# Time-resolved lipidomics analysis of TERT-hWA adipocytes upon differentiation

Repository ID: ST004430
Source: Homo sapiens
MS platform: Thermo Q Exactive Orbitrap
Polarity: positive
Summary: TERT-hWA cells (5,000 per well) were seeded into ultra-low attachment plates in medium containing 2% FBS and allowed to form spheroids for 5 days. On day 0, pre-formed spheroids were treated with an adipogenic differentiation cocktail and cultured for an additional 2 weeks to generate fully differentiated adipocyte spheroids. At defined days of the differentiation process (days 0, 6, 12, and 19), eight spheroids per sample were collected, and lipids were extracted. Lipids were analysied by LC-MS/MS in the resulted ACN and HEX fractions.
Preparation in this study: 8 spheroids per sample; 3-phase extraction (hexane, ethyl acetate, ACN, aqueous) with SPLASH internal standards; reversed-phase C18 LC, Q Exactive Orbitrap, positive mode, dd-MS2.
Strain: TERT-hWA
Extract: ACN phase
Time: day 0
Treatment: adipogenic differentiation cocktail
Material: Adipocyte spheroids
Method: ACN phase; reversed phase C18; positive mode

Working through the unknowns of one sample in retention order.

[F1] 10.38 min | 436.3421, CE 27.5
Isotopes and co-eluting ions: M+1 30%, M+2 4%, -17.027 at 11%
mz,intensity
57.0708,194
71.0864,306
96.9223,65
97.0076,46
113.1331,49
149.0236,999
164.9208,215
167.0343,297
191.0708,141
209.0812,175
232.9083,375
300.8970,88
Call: Tentatively Diisononyl phthalate, CC(C)CCCCCCOC(=O)c1ccccc1C(=O)OCCCCCCC(C)C or a related isomer (C26H42O4, [M+NH4]+).
Annotated peaks: 57.0708 = C4H9+; 71.0864 = C5H11+; 113.1331 = C8H17+; 149.0236 = C8H5O3+; 167.0343 = C8H7O4+; 191.0708 = C11H11O3+; 209.0812 = C11H13O4+
Candidates for C26H42O4 [M+NH4]+, with the chance of each: Diisononyl phthalate, CC(C)CCCCCCOC(=O)c1ccccc1C(=O)OCCCCCCC(C)C, p=0.27; 3-O-pentadecyl 1-O-propyl benzene-1,3-dicarboxylate, CCCCCCCCCCCCCCCOC(=O)c1cccc(C(=O)OCCC)c1, p=0.03; Dinonyl phthalate, CCCCCCCCCOC(=O)c1ccccc1C(=O)OCCCCCCCCC, p=0.03; Octyl decyl phthalate, CCCCCCCCCCOC(=O)c1ccccc1C(=O)OCCCCCCCC, p=0.03; other, p=0.64

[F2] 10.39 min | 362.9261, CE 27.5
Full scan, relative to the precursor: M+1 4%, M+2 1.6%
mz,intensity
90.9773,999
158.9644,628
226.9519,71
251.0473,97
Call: Reads as salt cluster ion (C5H5O10Na6+).

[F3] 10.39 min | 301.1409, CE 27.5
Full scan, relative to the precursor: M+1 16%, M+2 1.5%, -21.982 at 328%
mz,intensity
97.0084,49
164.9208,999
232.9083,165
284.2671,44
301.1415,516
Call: Composition C16H22NaO4+; not identified further. Another ion of the same compound would help confirm this. Some main peaks are unassigned, so the spectrum may be mixed.

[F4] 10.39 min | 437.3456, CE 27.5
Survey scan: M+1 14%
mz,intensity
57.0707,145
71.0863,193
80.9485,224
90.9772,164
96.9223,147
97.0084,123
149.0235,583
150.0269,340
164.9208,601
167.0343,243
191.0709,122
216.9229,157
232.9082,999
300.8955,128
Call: Composition C26H46NO4+; not identified further. What was isolated is the M+1 isotope of that ion.

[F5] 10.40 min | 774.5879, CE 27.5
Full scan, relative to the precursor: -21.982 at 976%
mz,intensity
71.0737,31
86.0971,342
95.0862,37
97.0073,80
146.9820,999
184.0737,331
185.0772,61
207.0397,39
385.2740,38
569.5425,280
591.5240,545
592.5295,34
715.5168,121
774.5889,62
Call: Mass differences fit C3H9N to 715.5168. Low-mass fragments fit 86.0971 C5H12N+. Formula: undetermined. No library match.

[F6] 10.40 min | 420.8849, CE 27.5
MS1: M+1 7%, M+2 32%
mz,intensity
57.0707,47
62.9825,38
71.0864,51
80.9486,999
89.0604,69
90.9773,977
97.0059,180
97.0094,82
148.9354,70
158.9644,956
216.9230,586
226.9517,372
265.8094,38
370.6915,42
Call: Reads as inorganic or metal-containing ion.

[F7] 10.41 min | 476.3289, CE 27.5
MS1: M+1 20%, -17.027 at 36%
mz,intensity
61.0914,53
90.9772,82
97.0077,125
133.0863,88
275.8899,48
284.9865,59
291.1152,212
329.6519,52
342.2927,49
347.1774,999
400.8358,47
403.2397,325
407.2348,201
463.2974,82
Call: [M+NH4]+ of C28H43O3P; best candidate, uncertain: bis(2,4-ditert-butylphenyl) hydrogen phosphite, CC(C)(C)c1ccc(OP(O)Oc2ccc(C(C)(C)C)cc2C(C)(C)C)c(C(C)(C)C)c1. Class: Benzene and substituted derivatives.
Annotated peaks: 291.1152 = C16H20O3P+; 347.1774 = C20H28O3P+; 403.2397 = C24H36O3P+ loss of C4H11N
Candidates for C28H43O3P [M+NH4]+, with the chance of each: bis(2,4-ditert-butylphenyl) hydrogen phosphite, CC(C)(C)c1ccc(OP(O)Oc2ccc(C(C)(C)C)cc2C(C)(C)C)c(C(C)(C)C)c1, p=0.55; other, p=0.45

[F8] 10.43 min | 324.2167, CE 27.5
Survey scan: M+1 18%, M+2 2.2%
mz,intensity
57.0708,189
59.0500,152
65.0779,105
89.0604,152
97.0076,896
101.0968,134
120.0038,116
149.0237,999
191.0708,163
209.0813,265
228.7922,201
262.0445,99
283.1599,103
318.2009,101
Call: Composition C18H30NO4+; not identified further. This scan alone may not settle the call.
Annotated peaks: 57.0708 = C4H9+; 59.0500 = C3H7O+; 101.0968 = C6H13O+; 149.0237 = C8H5O3+; 209.0813 = C11H13O4+
Candidates for C18H26O4 [M+NH4]+, with the chance of each: Dipentyl phthalate, CCCCCOC(=O)c1ccccc1C(=O)OCCCCC, p=0.14; 2-O-heptyl 1-O-propyl benzene-1,2-dicarboxylate, CCCCCCCOC(=O)c1ccccc1C(=O)OCCC, p=0.04; other, p=0.82

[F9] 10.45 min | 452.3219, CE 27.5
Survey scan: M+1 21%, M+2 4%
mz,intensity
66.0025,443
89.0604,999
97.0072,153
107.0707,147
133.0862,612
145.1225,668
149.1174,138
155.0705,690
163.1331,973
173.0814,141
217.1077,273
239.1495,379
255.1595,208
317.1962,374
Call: Likely Bis[2-(2-butoxyethoxy)ethyl] hexandioate, CCCCOCCOCCOC(=O)CCCCC(=O)OCCOCCOCCCC (C22H42O8, [M+NH4]+).
Annotated peaks: 89.0604 = C4H9O2+; 107.0707 = C4H11O3+; 133.0862 = C6H13O3+; 145.1225 = C8H17O2+; 149.1174 = C7H17O3+; 155.0705 = C8H11O3+; 163.1331 = C8H19O3+; 173.0814 = C8H13O4+; 217.1077 = C10H17O5+; 239.1495 = C10H23O6+
Candidates for C22H42O8 [M+NH4]+, with the chance of each: Bis[2-(2-butoxyethoxy)ethyl] hexandioate, CCCCOCCOCCOC(=O)CCCCC(=O)OCCOCCOCCCC, p=0.71; other, p=0.29

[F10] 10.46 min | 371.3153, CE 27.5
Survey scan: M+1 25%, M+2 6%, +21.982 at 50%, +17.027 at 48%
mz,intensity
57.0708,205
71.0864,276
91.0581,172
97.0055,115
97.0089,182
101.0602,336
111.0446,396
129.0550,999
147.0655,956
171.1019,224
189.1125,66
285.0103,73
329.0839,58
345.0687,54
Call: Likely Di(2-ethylhexyl) adipate, CCCCC(CC)COC(=O)CCCCC(=O)OCC(CC)CCCC (C22H42O4, [M+H]+). Class: Fatty Acyls.
Annotated peaks: 57.0708 = C4H9+; 71.0864 = C5H11+; 101.0602 = C5H9O2+; 111.0446 = C6H7O2+; 129.0550 = C6H9O3+; 147.0655 = C6H11O4+; 171.1019 = C9H15O3+; 189.1125 = C9H17O4+
Candidates for C22H42O4 [M+H]+, with the chance of each: Di(2-ethylhexyl) adipate, CCCCC(CC)COC(=O)CCCCC(=O)OCC(CC)CCCC, p=0.85; other, p=0.15

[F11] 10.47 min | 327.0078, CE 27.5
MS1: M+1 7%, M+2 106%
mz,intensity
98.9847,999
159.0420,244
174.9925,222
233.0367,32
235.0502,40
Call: Best ion formula, uncertain: C9H19Cl3O4P+.

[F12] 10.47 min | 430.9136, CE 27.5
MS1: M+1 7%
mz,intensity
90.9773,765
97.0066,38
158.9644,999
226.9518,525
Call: Reads as salt cluster ion (C6H6O12Na7+).

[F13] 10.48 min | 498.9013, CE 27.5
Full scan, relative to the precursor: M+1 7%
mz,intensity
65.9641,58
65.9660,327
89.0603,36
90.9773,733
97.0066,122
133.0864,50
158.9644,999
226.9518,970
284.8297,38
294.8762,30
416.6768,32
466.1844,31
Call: Reads as salt cluster ion (C7H3O10F6Na6+).

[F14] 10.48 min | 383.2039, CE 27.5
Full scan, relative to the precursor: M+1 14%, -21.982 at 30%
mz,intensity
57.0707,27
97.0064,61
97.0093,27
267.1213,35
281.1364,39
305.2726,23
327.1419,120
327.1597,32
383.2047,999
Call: Likely Tributyl citrate, CCCCOC(=O)CC(O)(CC(=O)OCCCC)C(=O)OCCCC or a close isomer (C18H32O7, [M+Na]+). Class: Carboxylic acids and derivatives.
Annotated peaks: 57.0707 = C4H9+; 267.1213 = C12H20NaO5+; 281.1364 = C13H22NaO5+; 327.1419 = C14H24NaO7+ loss of C4H8; 383.2047 = C18H32NaO7+ precursor
Candidates for C18H32O7 [M+Na]+, with the chance of each: Tributyl citrate, CCCCOC(=O)CC(O)(CC(=O)OCCCC)C(=O)OCCCC, p=0.31; tris(2-methylpropyl) 2-hydroxypropane-1,2,3-tricarboxylate, CC(C)COC(=O)CC(O)(CC(=O)OCC(C)C)C(=O)OCC(C)C, p=0.19; dibutyl 2-(1-butylperoxyethenyl)-2-hydroxybutanedioate, C=C(OOCCCC)C(O)(CC(=O)OCCCC)C(=O)OCCCC, p=0.04; other, p=0.46

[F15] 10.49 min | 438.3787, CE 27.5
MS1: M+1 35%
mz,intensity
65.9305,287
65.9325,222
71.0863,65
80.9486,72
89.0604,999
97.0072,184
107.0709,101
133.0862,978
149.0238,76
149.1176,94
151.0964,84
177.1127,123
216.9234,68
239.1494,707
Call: Ion C23H52NO6+, likely [M+NH4]+ of C23H48O6; structure open. Class: Organooxygen compounds.
Annotated peaks: 71.0863 = C5H11+; 107.0709 = C4H11O3+; 149.1176 = C7H17O3+; 151.0964 = C6H15O4+; 239.1494 = C10H23O6+
Candidates for C23H48O6 [M+NH4]+, with the chance of each: 2-[2-[2-[2-(2-tridecoxyethoxy)ethoxy]ethoxy]ethoxy]ethanol, CCCCCCCCCCCCCOCCOCCOCCOCCOCCO, p=0.30; CCCCCCCCCCCC(C)OCCOCCOCCOCCOCCO (in silico), p=0.07; other, p=0.63

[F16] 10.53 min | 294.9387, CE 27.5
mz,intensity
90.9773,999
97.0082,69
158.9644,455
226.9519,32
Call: Reads as inorganic or metal-containing ion.

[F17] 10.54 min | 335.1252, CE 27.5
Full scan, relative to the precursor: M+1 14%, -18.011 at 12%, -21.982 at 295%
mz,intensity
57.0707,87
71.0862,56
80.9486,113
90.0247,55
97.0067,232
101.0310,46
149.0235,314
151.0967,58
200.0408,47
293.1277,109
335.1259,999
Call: Composition C19H20NaO4+; not identified further. Another ion of the same compound would help confirm this.

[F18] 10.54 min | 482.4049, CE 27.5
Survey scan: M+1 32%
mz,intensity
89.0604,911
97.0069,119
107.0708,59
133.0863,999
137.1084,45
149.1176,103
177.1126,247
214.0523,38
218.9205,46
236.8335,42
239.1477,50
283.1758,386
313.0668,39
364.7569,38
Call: Ion C25H56NO7+, likely [M+NH4]+ of C25H52O7; structure open. Class: Organooxygen compounds.
Annotated peaks: 107.0708 = C4H11O3+; 149.1176 = C7H17O3+; 283.1758 = C12H27O7+
Candidates for C25H52O7 [M+NH4]+, with the chance of each: CCCCCCCCCCCCCOCCOCCOCCOCCOCCOCCO, p=0.27; CCCCCCCCCCCC(C)OCCOCCOCCOCCOCCOCCO (in silico), p=0.08; other, p=0.65

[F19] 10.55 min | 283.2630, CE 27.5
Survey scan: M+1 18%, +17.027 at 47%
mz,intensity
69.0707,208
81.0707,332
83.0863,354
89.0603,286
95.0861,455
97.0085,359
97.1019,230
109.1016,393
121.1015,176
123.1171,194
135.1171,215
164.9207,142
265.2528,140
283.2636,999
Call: Ion C18H35O2+, likely [M+H]+ of C18H34O2; structure open.
Annotated peaks: 69.0707 = C5H9+; 81.0707 = C6H9+; 83.0863 = C6H11+; 95.0861 = C7H11+; 97.1019 = C7H13+; 109.1016 = C8H13+; 121.1015 = C9H13+; 123.1171 = C9H15+; 135.1171 = C10H15+; 265.2528 = C18H33O+ loss of H2O; 283.2636 = C18H35O2+ precursor

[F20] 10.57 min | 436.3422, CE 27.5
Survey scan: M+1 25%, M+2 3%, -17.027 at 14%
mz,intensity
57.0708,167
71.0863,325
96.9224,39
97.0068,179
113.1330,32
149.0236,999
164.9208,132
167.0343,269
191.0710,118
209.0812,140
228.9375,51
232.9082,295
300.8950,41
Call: Tentatively Diisononyl phthalate, CC(C)CCCCCCOC(=O)c1ccccc1C(=O)OCCCCCCC(C)C or a related isomer (C26H42O4, [M+NH4]+).
Annotated peaks: 57.0708 = C4H9+; 71.0863 = C5H11+; 149.0236 = C8H5O3+; 167.0343 = C8H7O4+; 191.0710 = C11H11O3+; 209.0812 = C11H13O4+
Candidates for C26H42O4 [M+NH4]+, with the chance of each: Diisononyl phthalate, CC(C)CCCCCCOC(=O)c1ccccc1C(=O)OCCCCCCC(C)C, p=0.27; 3-O-pentadecyl 1-O-propyl benzene-1,3-dicarboxylate, CCCCCCCCCCCCCCCOC(=O)c1cccc(C(=O)OCCC)c1, p=0.03; Dinonyl phthalate, CCCCCCCCCOC(=O)c1ccccc1C(=O)OCCCCCCCCC, p=0.03; Octyl decyl phthalate, CCCCCCCCCCOC(=O)c1ccccc1C(=O)OCCCCCCCC, p=0.03; other, p=0.64

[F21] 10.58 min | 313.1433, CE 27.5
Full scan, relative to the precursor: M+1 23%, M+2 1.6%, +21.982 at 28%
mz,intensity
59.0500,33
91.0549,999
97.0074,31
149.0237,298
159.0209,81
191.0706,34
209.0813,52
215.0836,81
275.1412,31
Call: Likely Benzyl butyl phthalate, CCCCOC(=O)c1ccccc1C(=O)OCc1ccccc1 or a close isomer (C19H20O4, [M+H]+). Class: Benzene and substituted derivatives.
Annotated peaks: 91.0549 = C7H7+; 149.0237 = C8H5O3+; 209.0813 = C11H13O4+
Candidates for C19H20O4 [M+H]+, with the chance of each: Benzyl butyl phthalate, CCCCOC(=O)c1ccccc1C(=O)OCc1ccccc1, p=0.83; other, p=0.17

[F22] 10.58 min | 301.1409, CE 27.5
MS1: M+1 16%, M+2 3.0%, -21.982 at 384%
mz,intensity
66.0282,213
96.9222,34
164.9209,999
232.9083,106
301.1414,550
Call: Composition C16H22NaO4+; not identified further. Another ion of the same compound would help confirm this. Some main peaks are unassigned, so the spectrum may be mixed.

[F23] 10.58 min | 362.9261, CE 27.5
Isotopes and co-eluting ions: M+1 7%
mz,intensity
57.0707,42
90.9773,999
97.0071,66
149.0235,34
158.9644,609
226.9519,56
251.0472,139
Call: Reads as salt cluster ion (C5H5O10Na6+).

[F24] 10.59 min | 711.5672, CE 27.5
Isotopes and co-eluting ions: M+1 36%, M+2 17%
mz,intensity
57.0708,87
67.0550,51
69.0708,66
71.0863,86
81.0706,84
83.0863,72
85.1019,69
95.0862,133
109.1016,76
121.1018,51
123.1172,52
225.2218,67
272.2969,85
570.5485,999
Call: Mass differences fit C2H8NO4P to 570.5485. Low-mass fragments fit 123.1172 C9H15+, 121.1018 C9H13+, 109.1016 C8H13+, 95.0862 C7H11+. Formula: undetermined. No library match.

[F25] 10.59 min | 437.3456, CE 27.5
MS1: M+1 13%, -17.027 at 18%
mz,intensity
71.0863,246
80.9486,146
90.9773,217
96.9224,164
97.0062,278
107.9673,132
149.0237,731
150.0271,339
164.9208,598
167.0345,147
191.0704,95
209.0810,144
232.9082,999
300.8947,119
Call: Composition C26H46NO4+; not identified further. What was isolated is the M+1 isotope of that ion.

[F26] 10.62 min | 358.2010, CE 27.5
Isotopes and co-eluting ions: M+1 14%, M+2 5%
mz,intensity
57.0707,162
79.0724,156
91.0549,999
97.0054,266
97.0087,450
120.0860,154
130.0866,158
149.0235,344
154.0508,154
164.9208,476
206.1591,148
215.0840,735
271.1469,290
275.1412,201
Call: Low-mass fragments fit 130.0866 C6H12NO2+, 91.0549 C7H7+. Possible markers: 91.0549 (benzyl or tropylium). Formula: undetermined. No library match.

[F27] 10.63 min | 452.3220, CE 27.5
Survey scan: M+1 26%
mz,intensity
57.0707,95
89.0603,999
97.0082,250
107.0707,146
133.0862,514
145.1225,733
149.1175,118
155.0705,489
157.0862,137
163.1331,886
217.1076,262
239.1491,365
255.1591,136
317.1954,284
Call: Likely Bis[2-(2-butoxyethoxy)ethyl] hexandioate, CCCCOCCOCCOC(=O)CCCCC(=O)OCCOCCOCCCC (C22H42O8, [M+NH4]+).
Annotated peaks: 57.0707 = C4H9+; 89.0603 = C4H9O2+; 107.0707 = C4H11O3+; 133.0862 = C6H13O3+; 145.1225 = C8H17O2+; 149.1175 = C7H17O3+; 155.0705 = C8H11O3+; 157.0862 = C8H13O3+; 163.1331 = C8H19O3+; 217.1076 = C10H17O5+; 239.1491 = C10H23O6+
Candidates for C22H42O8 [M+NH4]+, with the chance of each: Bis[2-(2-butoxyethoxy)ethyl] hexandioate, CCCCOCCOCCOC(=O)CCCCC(=O)OCCOCCOCCCC, p=0.71; other, p=0.29

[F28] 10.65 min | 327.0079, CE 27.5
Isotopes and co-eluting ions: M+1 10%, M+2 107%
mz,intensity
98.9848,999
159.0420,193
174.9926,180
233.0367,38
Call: Best ion formula, uncertain: C9H19Cl3O4P+.

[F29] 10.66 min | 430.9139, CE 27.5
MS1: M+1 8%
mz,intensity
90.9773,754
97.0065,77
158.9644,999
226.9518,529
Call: Reads as salt cluster ion (C6H6O12Na7+).
